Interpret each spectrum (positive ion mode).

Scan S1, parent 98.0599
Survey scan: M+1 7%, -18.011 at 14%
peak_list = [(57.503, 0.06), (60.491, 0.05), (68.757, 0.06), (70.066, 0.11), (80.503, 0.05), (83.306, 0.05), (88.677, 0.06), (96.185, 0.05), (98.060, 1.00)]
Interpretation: Composition C5H8NO+; not identified further. A better scan would help confirm this. Retention 1916 s. CE 53.

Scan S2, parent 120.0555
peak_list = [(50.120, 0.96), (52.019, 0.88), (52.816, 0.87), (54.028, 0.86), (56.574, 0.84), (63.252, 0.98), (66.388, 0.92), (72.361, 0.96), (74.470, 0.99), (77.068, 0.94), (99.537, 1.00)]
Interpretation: Ion formula probably C6H6N3+. This ion alone may not settle the call. Much of the strong signal is not assigned to this ion. Retention 1916 s. CE 53.

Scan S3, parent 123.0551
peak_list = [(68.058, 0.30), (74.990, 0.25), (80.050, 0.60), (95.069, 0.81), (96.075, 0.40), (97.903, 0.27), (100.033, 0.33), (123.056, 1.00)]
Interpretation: Composition C6H7N2O+; not identified further. The spectrum may be mixed. Retention 1916 s. CE 53.

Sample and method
Organism: Rattus norvegicus
Instrument: Thermo Q Exactive Orbitrap
Run details: dose: 15 mg/kg/day; time: 3 weeks treatment; material: serum; health: control (group housed); treatment: fluoxetine; chromatography: HILIC; SeQuant ZIC-HILIC (150 x 2.1mm,5um)
Title: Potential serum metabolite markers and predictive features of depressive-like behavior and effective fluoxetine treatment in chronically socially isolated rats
